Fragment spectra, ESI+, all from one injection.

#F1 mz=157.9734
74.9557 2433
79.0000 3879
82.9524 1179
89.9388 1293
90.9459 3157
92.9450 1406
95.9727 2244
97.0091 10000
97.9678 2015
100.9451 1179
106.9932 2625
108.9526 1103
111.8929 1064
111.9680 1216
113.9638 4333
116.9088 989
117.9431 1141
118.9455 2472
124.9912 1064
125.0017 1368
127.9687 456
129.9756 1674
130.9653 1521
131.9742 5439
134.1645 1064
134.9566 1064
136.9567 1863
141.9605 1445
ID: Reads as inorganic or metal-containing ion. A better scan would help confirm this. Observed at 111 s.

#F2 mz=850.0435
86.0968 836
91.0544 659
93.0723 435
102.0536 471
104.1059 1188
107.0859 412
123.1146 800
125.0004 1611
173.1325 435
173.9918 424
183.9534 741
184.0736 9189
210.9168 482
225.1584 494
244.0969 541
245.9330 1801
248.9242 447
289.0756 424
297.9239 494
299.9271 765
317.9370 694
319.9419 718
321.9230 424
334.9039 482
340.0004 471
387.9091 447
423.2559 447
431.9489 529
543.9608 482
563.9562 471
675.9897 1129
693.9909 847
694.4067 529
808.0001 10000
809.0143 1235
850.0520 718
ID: Mass differences fit C3H6 to 808.0001. Formula: undetermined. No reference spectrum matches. Observed at 266 s.

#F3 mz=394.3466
74.9384 540
81.0433 569
82.0661 540 C5H8N+
86.0974 911 C5H12N+
95.0119 469
106.0657 427 C7H8N+
109.0997 455 C8H13+
115.9611 327
121.0667 370
125.0006 1010
126.9656 327
128.9995 697
133.0902 413
134.0963 10000 C9H12N+
134.9932 569
135.0983 398
150.0282 455
184.0748 2234
212.1051 270
216.0070 512
229.0572 469
250.1528 313
264.2740 654
281.1730 313
284.0121 356
322.2606 995
323.2558 995
338.2769 711
350.1616 640
375.3476 299
382.2774 526
389.4717 284
394.3456 6445 C28H44N+ precursor
ID: Tentatively DODPA, CC(C)(C)CC(C)(C)c1ccc(Nc2ccc(C(C)(C)CC(C)(C)C)cc2)cc1 or a related isomer (C28H43N, [M+H]+). Observed at 297 s.
Structure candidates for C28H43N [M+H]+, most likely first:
- DODPA, CC(C)(C)CC(C)(C)c1ccc(Nc2ccc(C(C)(C)CC(C)(C)C)cc2)cc1 0.43
- CC(C)CCC(C)(C)c1ccc(Nc2ccc(C(C)(C)CC(C)(C)C)cc2)cc1 0.05
- not listed 0.52

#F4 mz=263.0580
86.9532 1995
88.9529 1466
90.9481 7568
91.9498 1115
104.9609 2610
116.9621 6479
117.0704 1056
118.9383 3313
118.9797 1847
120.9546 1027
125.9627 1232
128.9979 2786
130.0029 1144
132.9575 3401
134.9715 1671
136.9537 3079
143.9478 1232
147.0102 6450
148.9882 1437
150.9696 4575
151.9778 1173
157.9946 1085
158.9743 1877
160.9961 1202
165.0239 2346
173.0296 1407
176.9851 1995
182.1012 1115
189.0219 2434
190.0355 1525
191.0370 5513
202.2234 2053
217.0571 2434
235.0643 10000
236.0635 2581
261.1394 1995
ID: Probably not a sample metabolite as such: iron adduct ion, FeC9H19O5+. A better scan would help confirm this. Observed at 152 s.

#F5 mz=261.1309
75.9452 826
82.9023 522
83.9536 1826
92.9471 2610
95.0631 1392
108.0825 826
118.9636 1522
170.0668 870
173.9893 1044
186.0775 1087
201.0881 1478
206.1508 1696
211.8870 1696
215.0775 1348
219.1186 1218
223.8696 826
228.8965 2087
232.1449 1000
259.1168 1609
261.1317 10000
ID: Mass differences fit C2H2O to 219.1186, C3H9NO2 to 170.0668. Formula: undetermined. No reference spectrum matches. Observed at 292 s.

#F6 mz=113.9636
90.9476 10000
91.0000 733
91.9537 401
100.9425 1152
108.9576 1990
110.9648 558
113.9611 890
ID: Reads as inorganic or metal-containing ion. Observed at 16 s.

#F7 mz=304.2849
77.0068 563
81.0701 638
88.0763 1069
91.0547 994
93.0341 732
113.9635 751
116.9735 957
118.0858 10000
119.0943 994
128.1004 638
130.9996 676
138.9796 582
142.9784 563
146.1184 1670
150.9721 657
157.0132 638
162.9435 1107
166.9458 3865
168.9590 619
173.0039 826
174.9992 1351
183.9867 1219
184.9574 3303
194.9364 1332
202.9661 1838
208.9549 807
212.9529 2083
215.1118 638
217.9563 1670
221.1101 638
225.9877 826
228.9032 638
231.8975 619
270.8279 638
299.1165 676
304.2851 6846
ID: Tentative composition C17H38NO3+. Observed at 169 s.

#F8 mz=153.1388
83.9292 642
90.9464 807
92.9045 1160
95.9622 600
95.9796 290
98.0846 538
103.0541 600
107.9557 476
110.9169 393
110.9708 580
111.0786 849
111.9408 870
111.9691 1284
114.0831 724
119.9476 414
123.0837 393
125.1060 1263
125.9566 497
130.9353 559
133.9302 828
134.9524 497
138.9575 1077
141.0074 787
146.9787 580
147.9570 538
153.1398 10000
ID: The ion is C9H17N2+. A better scan would help confirm this. Observed at 209 s.

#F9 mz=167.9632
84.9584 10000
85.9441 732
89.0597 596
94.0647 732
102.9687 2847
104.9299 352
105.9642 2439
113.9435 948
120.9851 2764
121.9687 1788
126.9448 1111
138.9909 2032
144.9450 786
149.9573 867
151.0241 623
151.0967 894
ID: Reads as inorganic or metal-containing ion. Observed at 28 s.

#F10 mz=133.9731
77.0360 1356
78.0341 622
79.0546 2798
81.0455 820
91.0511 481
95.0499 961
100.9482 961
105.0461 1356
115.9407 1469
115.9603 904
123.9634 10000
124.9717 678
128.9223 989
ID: Formula: undetermined. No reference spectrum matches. Observed at 286 s.

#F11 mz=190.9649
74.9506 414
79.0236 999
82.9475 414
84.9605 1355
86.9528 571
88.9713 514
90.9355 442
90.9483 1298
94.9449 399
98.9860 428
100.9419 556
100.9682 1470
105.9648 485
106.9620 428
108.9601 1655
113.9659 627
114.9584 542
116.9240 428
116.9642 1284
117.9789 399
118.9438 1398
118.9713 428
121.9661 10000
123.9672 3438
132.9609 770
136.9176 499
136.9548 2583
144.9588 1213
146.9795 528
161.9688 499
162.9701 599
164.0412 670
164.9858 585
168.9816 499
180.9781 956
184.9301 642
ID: Reads as inorganic or metal-containing ion. A better scan would help confirm this. Observed at 26 s.

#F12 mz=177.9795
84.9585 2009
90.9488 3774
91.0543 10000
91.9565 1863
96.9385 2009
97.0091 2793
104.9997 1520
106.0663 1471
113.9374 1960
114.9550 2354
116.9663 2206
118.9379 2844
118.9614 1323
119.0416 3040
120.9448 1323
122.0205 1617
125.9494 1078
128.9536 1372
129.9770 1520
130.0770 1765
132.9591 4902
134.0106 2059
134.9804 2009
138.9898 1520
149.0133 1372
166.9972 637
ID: Mass differences fit CH3NO to 132.9591, CH4S to 129.9770. Formula: undetermined. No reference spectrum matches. Observed at 93 s.

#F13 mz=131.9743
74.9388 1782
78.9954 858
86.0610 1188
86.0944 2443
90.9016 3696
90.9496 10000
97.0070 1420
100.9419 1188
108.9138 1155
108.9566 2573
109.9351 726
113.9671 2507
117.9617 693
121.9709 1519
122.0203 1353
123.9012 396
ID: Reads as inorganic or metal-containing ion. Observed at 168 s.

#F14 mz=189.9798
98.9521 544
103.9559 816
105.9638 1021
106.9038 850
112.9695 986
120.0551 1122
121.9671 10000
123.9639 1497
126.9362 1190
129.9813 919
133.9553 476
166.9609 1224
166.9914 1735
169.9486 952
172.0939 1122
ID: Ranked ion formulas (unconfirmed): C5H4NO5S+ (39% of fragment height). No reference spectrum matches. Observed at 238 s.

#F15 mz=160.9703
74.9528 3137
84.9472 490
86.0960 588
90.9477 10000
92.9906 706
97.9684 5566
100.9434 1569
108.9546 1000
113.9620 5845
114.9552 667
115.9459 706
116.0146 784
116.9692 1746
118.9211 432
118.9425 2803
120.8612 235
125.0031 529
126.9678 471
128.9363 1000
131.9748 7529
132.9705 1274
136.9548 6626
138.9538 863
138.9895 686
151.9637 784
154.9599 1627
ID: Reads as inorganic or metal-containing ion. Observed at 110 s.

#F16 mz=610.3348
81.0693 2059 C6H9+
85.0288 10000 C4H5O2+
85.1034 3787
86.1007 3157
87.0438 1628 C4H7O2+
88.0395 2625 C3H6NO2+
95.0867 1760 C7H11+
96.9704 1395
98.9827 1760 H4O4P+
99.0819 1295 C6H11O+
115.9619 1993
118.0839 1295
123.1188 1528
124.9995 2358 C2H6O4P+
133.9704 1495
155.0094 1462 C3H8O5P+
159.0718 1362
171.0162 1262
173.8832 1163
184.0715 9702
194.0273 1528
225.1053 1428
261.0135 1196 C9H10O7P+
267.2705 1860 C18H35O+
270.9649 1130
306.2437 1462 C19H32NO2+
324.1196 1130 C12H23NO7P+
354.2996 1960 C21H40NO3+
376.2383 1495
382.8946 1229
403.0479 1295
425.3198 6909 C25H46O3P+
426.3267 3022
521.2697 1295 C28H42O7P+ (H11NO4 lost)
604.3450 1262
610.3436 1960
ID: Tentatively the lipid PS 22:1;O (C28H52NO11P, [M+H]+). A better scan would help confirm this. Observed at 233 s.

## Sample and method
Organisms in the study include: Mus musculus, Trypanosoma cruzi
Instrument: maXis
Study: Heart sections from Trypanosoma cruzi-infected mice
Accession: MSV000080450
